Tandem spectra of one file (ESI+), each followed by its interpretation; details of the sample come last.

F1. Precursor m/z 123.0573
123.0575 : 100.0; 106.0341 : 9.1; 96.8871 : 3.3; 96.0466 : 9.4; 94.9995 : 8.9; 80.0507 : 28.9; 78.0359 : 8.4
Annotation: Neutral losses: HCN to 96.0466, HNCO to 80.0507, CH3NO to 78.0359. Formula: undetermined. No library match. Elutes at 376 s.

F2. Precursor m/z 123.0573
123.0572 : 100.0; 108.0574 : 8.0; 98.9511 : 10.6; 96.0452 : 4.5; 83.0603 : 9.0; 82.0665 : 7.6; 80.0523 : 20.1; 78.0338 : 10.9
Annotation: Neutral losses: HCN to 96.0452, HNCO to 80.0523. Low-mass fragments fit 96.0452 C5H6NO+, 78.0338 C5H4N+. Formula: undetermined. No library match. Elutes at 379 s.

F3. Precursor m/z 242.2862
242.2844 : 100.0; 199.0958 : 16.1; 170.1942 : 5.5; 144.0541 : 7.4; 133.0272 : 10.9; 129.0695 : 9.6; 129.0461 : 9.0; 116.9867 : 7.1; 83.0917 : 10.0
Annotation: Ion formula probably C16H36N+. A better scan would help confirm this. Elutes at 380 s.

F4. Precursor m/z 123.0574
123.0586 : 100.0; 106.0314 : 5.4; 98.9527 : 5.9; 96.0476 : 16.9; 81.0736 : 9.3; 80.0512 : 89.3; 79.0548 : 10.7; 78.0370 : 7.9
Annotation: Neutral losses: HCN to 96.0476, HNCO to 80.0512. Low-mass fragments fit 79.0548 C6H7+. Formula: undetermined. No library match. Elutes at 381 s.

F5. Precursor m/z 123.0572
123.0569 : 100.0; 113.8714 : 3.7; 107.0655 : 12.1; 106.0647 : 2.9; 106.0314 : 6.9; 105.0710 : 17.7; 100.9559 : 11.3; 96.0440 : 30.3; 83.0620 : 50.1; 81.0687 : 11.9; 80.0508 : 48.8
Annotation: Neutral losses: NH3 to 106.0314, HNCO to 80.0508. Formula: undetermined. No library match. Elutes at 382 s.

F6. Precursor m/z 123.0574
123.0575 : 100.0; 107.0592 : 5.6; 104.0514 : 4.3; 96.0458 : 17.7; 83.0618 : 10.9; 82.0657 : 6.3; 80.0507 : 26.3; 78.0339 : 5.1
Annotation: Neutral losses: HCN to 96.0458, HNCO to 80.0507. Formula: undetermined. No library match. Elutes at 384 s.

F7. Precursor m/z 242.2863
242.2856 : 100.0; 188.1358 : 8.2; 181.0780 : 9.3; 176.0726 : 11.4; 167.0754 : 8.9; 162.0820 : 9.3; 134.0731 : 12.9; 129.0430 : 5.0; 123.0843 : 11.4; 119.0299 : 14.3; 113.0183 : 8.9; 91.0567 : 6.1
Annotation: Ion formula probably C16H36N+. A better scan would help confirm this. Elutes at 385 s.

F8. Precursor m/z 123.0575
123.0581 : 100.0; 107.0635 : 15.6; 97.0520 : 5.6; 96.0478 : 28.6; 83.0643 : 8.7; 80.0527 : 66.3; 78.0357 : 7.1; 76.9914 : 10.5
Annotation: Neutral losses: HNCO to 80.0527, CH3NO to 78.0357. Formula: undetermined. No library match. Elutes at 385 s.

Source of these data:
Acquired on: maXis
Sample: run type: blank
Data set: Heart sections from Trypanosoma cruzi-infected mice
